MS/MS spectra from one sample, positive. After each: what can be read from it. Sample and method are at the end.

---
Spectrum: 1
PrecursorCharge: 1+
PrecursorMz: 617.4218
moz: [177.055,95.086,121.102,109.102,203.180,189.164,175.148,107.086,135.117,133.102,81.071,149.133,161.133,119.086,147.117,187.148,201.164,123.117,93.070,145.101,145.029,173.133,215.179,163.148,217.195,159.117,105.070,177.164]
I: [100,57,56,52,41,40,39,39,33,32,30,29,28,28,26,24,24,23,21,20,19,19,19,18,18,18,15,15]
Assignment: Fragments with one fitting formula: 173.133 C13H17+, 163.148 C12H19+, 145.101 C11H13+, 119.086 C9H11+, 109.102 C8H13+, 107.086 C8H11+, 105.070 C8H9+, 95.086 C7H11+, 93.070 C7H9+, 81.071 C6H9+. Retention 413 s.

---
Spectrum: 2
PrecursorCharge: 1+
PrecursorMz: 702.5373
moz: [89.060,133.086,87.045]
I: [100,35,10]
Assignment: Fragments with one fitting formula: 89.060 C4H9O2+, 87.045 C4H7O2+. Retention 417 s.

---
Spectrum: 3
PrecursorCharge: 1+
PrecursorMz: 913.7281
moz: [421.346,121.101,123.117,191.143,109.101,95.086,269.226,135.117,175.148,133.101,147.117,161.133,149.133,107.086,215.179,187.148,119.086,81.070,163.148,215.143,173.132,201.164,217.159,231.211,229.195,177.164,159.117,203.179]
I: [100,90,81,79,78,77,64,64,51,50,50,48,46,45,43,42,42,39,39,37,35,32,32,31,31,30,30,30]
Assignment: Fragments with one fitting formula: 173.132 C13H17+, 163.148 C12H19+, 119.086 C9H11+, 109.101 C8H13+, 107.086 C8H11+, 95.086 C7H11+, 81.070 C6H9+. Retention 414 s.

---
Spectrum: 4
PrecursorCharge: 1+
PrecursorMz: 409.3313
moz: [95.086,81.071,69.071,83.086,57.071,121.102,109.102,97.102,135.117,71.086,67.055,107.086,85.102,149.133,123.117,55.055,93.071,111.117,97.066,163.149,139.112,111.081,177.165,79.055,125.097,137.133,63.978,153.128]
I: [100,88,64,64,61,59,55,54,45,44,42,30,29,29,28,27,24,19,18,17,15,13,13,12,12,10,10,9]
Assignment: Fragments with one fitting formula: 163.149 C12H19+, 153.128 C10H17O+, 139.112 C9H15O+, 137.133 C10H17+, 125.097 C8H13O+, 111.117 C8H15+, 111.081 C7H11O+, 109.102 C8H13+, 107.086 C8H11+, 97.102 C7H13+, 97.066 C6H9O+, 95.086 C7H11+, 93.071 C7H9+, 83.086 C6H11+, 79.055 C6H7+. Retention 419 s.

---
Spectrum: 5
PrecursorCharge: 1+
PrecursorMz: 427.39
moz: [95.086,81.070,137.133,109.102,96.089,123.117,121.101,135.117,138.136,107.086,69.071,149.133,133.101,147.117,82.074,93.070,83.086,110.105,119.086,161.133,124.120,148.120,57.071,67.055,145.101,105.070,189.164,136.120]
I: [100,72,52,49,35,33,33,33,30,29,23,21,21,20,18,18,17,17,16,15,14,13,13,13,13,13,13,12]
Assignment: Fragments with one fitting formula: 145.101 C11H13+, 137.133 C10H17+, 119.086 C9H11+, 109.102 C8H13+, 107.086 C8H11+, 105.070 C8H9+, 95.086 C7H11+, 93.070 C7H9+, 83.086 C6H11+, 81.070 C6H9+, 69.071 C5H9+, 67.055 C5H7+. Retention 416 s.

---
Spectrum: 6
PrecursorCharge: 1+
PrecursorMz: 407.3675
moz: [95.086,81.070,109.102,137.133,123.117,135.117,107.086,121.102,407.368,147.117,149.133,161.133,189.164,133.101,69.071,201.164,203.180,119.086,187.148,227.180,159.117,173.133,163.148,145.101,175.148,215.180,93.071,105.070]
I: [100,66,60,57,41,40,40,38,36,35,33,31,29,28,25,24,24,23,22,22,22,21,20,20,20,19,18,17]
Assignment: Fragments with one fitting formula: 173.133 C13H17+, 163.148 C12H19+, 145.101 C11H13+, 137.133 C10H17+, 119.086 C9H11+, 109.102 C8H13+, 107.086 C8H11+, 105.070 C8H9+, 95.086 C7H11+, 93.071 C7H9+, 81.070 C6H9+, 69.071 C5H9+. Retention 417 s.

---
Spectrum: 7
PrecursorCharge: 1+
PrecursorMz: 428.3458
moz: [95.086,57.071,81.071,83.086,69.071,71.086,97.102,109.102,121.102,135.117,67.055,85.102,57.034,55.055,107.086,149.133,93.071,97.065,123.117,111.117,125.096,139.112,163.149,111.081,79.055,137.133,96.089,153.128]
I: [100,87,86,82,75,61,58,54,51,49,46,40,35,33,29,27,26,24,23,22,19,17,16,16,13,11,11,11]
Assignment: Ion formula probably C25H47O5+. Retention 418 s.

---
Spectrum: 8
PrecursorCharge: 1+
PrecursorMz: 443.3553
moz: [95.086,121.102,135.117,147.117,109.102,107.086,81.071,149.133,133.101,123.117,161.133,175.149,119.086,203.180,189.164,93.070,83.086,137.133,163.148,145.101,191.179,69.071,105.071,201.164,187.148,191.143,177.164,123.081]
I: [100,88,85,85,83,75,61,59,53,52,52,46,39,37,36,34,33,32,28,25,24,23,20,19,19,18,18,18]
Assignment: Fragments with one fitting formula: 163.148 C12H19+, 145.101 C11H13+, 137.133 C10H17+, 123.081 C8H11O+, 119.086 C9H11+, 109.102 C8H13+, 107.086 C8H11+, 105.071 C8H9+, 95.086 C7H11+, 93.070 C7H9+, 83.086 C6H11+, 81.071 C6H9+. Retention 415 s.

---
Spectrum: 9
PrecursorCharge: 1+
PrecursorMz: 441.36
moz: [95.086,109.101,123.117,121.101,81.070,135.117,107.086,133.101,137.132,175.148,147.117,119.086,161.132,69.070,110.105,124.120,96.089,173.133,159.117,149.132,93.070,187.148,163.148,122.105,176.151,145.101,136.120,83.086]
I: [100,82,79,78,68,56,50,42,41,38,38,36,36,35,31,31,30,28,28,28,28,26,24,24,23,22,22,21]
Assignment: Fragments with one fitting formula: 173.133 C13H17+, 163.148 C12H19+, 145.101 C11H13+, 137.132 C10H17+, 119.086 C9H11+, 109.101 C8H13+, 107.086 C8H11+, 95.086 C7H11+, 93.070 C7H9+, 83.086 C6H11+, 81.070 C6H9+, 69.070 C5H9+. Retention 414 s.

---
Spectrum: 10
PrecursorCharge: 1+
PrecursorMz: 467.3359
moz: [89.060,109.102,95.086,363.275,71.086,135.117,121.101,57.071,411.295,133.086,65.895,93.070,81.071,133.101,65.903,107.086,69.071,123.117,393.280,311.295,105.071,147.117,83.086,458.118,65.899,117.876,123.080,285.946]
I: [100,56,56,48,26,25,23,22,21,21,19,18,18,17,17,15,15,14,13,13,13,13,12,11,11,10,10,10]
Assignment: Fragments with one fitting formula: 109.102 C8H13+, 107.086 C8H11+, 95.086 C7H11+, 93.070 C7H9+, 89.060 C4H9O2+, 83.086 C6H11+, 71.086 C5H11+, 57.071 C4H9+. Retention 412 s.

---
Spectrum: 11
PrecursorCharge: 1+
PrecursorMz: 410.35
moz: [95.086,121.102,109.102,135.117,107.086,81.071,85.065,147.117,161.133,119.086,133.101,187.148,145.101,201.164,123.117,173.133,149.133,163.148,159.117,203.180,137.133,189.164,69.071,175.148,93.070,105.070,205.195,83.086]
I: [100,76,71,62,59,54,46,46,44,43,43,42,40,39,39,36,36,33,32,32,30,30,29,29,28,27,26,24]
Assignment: Ion formula C29H45O+; adduct and structure open. What was isolated is the M+1 isotope of that ion. Confidence 0.98. Retention 413 s.

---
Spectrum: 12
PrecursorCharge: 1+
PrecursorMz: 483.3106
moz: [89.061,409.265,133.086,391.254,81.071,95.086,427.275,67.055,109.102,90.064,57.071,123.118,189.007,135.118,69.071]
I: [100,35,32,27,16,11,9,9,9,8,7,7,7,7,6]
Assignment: Fragments with one fitting formula: 109.102 C8H13+. Retention 419 s.

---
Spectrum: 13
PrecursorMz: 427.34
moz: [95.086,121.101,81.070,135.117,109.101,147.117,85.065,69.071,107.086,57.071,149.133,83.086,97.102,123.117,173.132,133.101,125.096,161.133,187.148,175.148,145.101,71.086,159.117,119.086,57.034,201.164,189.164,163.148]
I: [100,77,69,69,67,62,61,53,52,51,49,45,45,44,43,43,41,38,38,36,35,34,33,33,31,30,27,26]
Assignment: Fragments with one fitting formula: 173.132 C13H17+, 163.148 C12H19+, 145.101 C11H13+, 125.096 C8H13O+, 119.086 C9H11+, 109.101 C8H13+, 107.086 C8H11+, 97.102 C7H13+, 95.086 C7H11+, 85.065 C5H9O+, 83.086 C6H11+, 81.070 C6H9+, 71.086 C5H11+, 69.071 C5H9+. Retention 412 s.

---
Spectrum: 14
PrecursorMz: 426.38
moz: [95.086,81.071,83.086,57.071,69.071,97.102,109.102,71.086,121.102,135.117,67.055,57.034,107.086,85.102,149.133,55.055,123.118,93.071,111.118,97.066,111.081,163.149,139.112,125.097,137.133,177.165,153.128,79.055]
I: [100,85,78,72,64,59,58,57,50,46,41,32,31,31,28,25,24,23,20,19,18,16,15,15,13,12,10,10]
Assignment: Fragments with one fitting formula: 163.149 C12H19+, 139.112 C9H15O+, 137.133 C10H17+, 125.097 C8H13O+, 111.118 C8H15+, 111.081 C7H11O+, 109.102 C8H13+, 97.102 C7H13+, 95.086 C7H11+. Retention 419 s.

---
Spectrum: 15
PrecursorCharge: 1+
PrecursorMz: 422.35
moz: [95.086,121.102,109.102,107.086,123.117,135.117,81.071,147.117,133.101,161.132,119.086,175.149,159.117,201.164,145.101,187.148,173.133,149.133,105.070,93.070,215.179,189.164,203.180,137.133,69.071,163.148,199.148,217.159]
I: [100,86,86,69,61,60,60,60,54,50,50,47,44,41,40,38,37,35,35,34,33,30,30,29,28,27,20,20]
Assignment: Fragments with one fitting formula: 173.133 C13H17+, 163.148 C12H19+, 145.101 C11H13+, 137.133 C10H17+, 119.086 C9H11+, 109.102 C8H13+, 107.086 C8H11+, 105.070 C8H9+, 95.086 C7H11+, 93.070 C7H9+, 81.071 C6H9+, 69.071 C5H9+. Retention 416 s.

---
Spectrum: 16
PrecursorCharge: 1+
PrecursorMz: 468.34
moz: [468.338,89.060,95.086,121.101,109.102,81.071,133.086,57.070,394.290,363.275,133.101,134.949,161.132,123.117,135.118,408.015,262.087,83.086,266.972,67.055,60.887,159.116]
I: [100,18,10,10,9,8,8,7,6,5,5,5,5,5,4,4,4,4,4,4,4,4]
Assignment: Fragments with one fitting formula: 109.102 C8H13+, 95.086 C7H11+, 89.060 C4H9O2+, 83.086 C6H11+, 67.055 C5H7+, 57.070 C4H9+. Retention 418 s.

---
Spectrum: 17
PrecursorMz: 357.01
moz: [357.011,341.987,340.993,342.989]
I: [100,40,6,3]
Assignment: No annotation. Retention 412 s.

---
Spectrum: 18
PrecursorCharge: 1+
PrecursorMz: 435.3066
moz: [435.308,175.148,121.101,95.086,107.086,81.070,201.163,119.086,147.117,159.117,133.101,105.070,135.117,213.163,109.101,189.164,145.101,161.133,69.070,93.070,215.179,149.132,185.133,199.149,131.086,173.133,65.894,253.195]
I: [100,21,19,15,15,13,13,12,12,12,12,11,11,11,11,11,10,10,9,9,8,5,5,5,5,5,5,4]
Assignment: Fragments with one fitting formula: 173.133 C13H17+, 145.101 C11H13+, 131.086 C10H11+, 119.086 C9H11+, 109.101 C8H13+, 107.086 C8H11+, 105.070 C8H9+, 95.086 C7H11+, 93.070 C7H9+, 81.070 C6H9+, 69.070 C5H9+. Retention 409 s.

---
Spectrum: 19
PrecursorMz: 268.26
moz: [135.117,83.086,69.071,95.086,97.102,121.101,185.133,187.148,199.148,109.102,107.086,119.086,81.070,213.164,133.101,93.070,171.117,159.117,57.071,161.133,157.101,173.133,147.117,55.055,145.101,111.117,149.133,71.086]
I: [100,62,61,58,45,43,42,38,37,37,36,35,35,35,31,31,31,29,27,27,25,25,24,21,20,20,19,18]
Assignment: No confident match or formula. Retention 414 s.

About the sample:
Species: Euphorbiaceae
Instrument: Q-Exactive Plus
Preparation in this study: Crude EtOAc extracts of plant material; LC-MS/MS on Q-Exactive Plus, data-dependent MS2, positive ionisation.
Method: Q-Exactive Plus, ddMS2, positive mode
Extract: ethyl acetate
Material: plant crude extract
Setting: New Caledonia
Project: New Caledonian Euphorbiaceae part2
